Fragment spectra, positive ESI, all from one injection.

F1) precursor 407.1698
m/z 407.1683/100 [C21H27O8+ (precursor)]  389.2066/11  389.1556/25  371.1478/12  361.1624/9  343.1908/13  343.1541/17 [C20H23O5+ loss of CH2O2 + H2O]  329.1384/13 [C19H21O5+ loss of C2H6O3]  325.1805/11  315.1588/10 [C19H23O4+ loss of C2H4O4]  311.1281/10 [C19H19O4+ loss of C2H8O4]  301.1437/10 [C18H21O4+]  297.1488/11 [C19H21O3+]  283.1332/13 [C18H19O3+]  269.1540/11 [C18H21O2+]  255.1382/14 [C17H19O2+]  241.1225/10 [C16H17O2+]  213.1278/9 [C15H17O+]  199.1112/9 [C14H15O+]  157.1010/10 [C12H13+]  119.0859/10 [C9H11+]  107.0856/11 [C8H11+]
Annotation: Ion C21H27O8+, likely [M+H]+ of C21H26O8; structure open. (p = 0.75). RT = 383 s

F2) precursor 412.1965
m/z 412.1963/15 [C20H30NO8+ (precursor)]  395.1707/60 [C20H27O8+ loss of NH3]  377.1979/22  377.1585/100  371.1471/25  363.1431/21 [C19H23O7+ loss of CH7NO]  359.1862/26  359.1491/39 [C20H23O6+ loss of 2 H2O + NH3]  349.1646/47 [C19H25O6+ loss of CH5NO2]  345.1336/17 [C19H21O6+ loss of CH9NO2]  341.1432/15  335.1488/20 [C18H23O6+ loss of C2H7NO2]  331.1541/60 [C19H23O5+ loss of CH7NO3]  317.1388/32 [C18H21O5+ loss of C2H9NO3]  313.1436/33 [C19H21O4+ loss of CH9NO4]  303.1592/26 [C18H23O4+]  299.1278/24 [C18H19O4+]  289.1435/23 [C17H21O4+]  285.1485/23 [C18H21O3+]  271.1334/28 [C17H19O3+]  243.1385/21 [C16H19O2+]  229.1220/19 [C15H17O2+]
Annotation: Ion C20H30NO8+, likely [M+NH4]+ of C20H26O8; structure open. (p = 0.97). RT = 383 s

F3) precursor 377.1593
m/z 377.1584/100 [C20H25O7+ (precursor)]  359.2332/76  359.1867/15  359.1490/26 [C20H23O6+ loss of H2O]  341.1756/13  341.1385/13 [C20H21O5+ loss of 2 H2O]  331.1541/26 [C19H23O5+ loss of CH2O2]  327.2070/21  313.1801/11  313.1442/18 [C19H21O4+ loss of CH2O2 + H2O]  299.1645/11 [C19H23O3+ loss of CH2O4]  299.1284/10 [C18H19O4+ loss of C2H6O3]  295.1334/11 [C19H19O3+ loss of CH6O4]  285.1492/15 [C18H21O3+ loss of C2H4O4]  271.1333/12 [C17H19O3+]  271.0972/17 [C16H15O4+]  267.1385/12 [C18H19O2+]  225.1272/11 [C16H17O+]  197.1329/10 [C15H17+]  171.1171/9 [C13H15+]  157.1015/10 [C12H13+]  107.0857/9 [C8H11+]
Annotation: Ion formula C20H25O7+; adduct and structure open. (p = 1.00). RT = 384 s

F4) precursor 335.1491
m/z 335.1481/100 [C18H23O6+ (precursor)]  317.1750/54  317.1383/44 [C18H21O5+ loss of H2O]  299.1646/36  299.1282/19 [C18H19O4+ loss of 2 H2O]  289.1796/23  289.1438/38 [C17H21O4+ loss of CH2O2]  271.1696/32  271.1333/35 [C17H19O3+ loss of CH2O2 + H2O]  257.1179/18 [C16H17O3+ loss of C2H6O3]  243.1385/29 [C16H19O2+ loss of C2H4O4]  229.1228/29 [C15H17O2+]  215.1070/21 [C14H15O2+]  201.1272/18 [C14H17O+]  187.1118/21 [C13H15O+]  185.1328/18 [C14H17+]  173.1326/16 [C13H17+]  173.0960/17 [C12H13O+]  171.1171/16 [C13H15+]  157.1011/19 [C12H13+]  145.1011/16 [C11H13+]  119.0856/17 [C9H11+]
Annotation: Ion formula C18H23O6+; adduct and structure open. (p = 0.99). RT = 386 s

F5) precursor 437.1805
m/z 437.1785/100 [C22H29O9+ (precursor)]  419.2096/14  419.1618/31  401.2046/14  401.1516/18  391.1738/15  373.2064/16  373.1615/16  359.1477/16  355.1900/20  341.1691/13  341.1425/14  313.1429/15 [C19H21O4+]  281.1530/14 [C19H21O2+]  227.1064/14 [C15H15O2+]  173.0960/14 [C12H13O+]  163.0756/13 [C10H11O2+]  161.0965/13 [C11H13O+]  157.1013/16 [C12H13+]  145.1013/13 [C11H13+]  133.1013/15 [C10H13+]  95.0493/15 [C6H7O+]
Annotation: Tentative composition C22H29O9+. (p = 0.63). RT = 386 s

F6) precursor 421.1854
m/z 421.1848/100 [C22H29O8+ (precursor)]  403.1743/26 [C22H27O7+ loss of H2O]  385.1635/16  375.1824/9  361.1658/8 [C20H25O6+ loss of C2H4O2]  357.1696/22 [C21H25O5+ loss of CH2O2 + H2O]  343.1540/15 [C20H23O5+ loss of C2H6O3]  339.1592/12 [C21H23O4+ loss of CH6O4]  329.1754/9 [C20H25O4+ loss of C2H4O4]  325.1441/8 [C20H21O4+ loss of C2H8O4]  315.1595/10 [C19H23O4+]  311.1643/11 [C20H23O3+]  297.1491/12 [C19H21O3+]  283.1336/9 [C18H19O3+]  269.1529/9 [C18H21O2+]  241.1228/9 [C16H17O2+]  227.1066/8 [C15H15O2+]  199.1130/8  171.1172/9 [C13H15+]  159.1172/9 [C12H15+]  157.1013/11 [C12H13+]  119.0858/9 [C9H11+]
Annotation: Ion C22H29O8+, likely [M+H]+ of C22H28O8; structure open. (p = 0.88). RT = 388 s

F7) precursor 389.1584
m/z 389.1578/100 [C21H25O7+ (precursor)]  371.1873/11  371.1477/11  357.1329/5 [C20H21O6+ loss of CH4O]  353.1754/6  343.1867/8  343.1573/8  329.1400/5  325.1807/9  325.1438/8 [C20H21O4+ loss of CH2O2 + H2O]  311.1643/6 [C20H23O3+ loss of CH2O4]  297.1859/5  297.1494/8 [C19H21O3+ loss of C2H4O4]  283.1694/6 [C19H23O2+]  269.1537/6 [C18H21O2+]  255.1385/6 [C17H19O2+]  225.1290/5  211.1121/5 [C15H15O+]  183.1174/5 [C14H15+]  159.0808/5 [C11H11O+]  157.1012/6 [C12H13+]  135.0805/5 [C9H11O+]
Annotation: Tentative composition C21H25O7+. This scan alone may not settle the call. (p = 0.78). RT = 391 s

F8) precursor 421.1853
m/z 421.1844/100 [C22H29O8+ (precursor)]  403.1730/24  385.1618/16  375.1805/10 [C21H27O6+ loss of CH2O2]  357.1697/21 [C21H25O5+ loss of CH2O2 + H2O]  343.1547/13 [C20H23O5+ loss of C2H6O3]  339.1593/17 [C21H23O4+ loss of CH6O4]  329.1750/9 [C20H25O4+ loss of C2H4O4]  325.1443/9 [C20H21O4+ loss of C2H8O4]  315.1594/11 [C19H23O4+]  311.1650/12 [C20H23O3+]  297.1489/10 [C19H21O3+]  279.1373/10 [C19H19O2+]  241.1241/9  229.1231/9 [C15H17O2+]  173.0957/10 [C12H13O+]  157.1010/9 [C12H13+]  145.1012/9 [C11H13+]  133.1010/9 [C10H13+]  119.0857/11 [C9H11+]  109.0648/9 [C7H9O+]  81.0702/9 [C6H9+]
Annotation: Ion C22H29O8+, likely [M+H]+ of C22H28O8; structure open. (p = 0.86). RT = 393 s.
Candidates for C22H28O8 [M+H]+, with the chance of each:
10% CC1CC12C(=O)C1=C(C(=O)C2O)C2(C)CCCC(C)(CC(=O)O)C2C(O)C1OC=O
90% none of these

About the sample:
Source given for the study: environmental samples
Instrument: Q Exactive
Study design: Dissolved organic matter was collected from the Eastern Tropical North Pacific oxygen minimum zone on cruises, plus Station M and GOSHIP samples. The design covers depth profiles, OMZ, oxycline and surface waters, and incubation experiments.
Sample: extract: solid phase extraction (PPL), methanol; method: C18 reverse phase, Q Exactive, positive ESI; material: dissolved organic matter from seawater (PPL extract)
Data set: Lab ETNP 2017 and 2018
MassIVE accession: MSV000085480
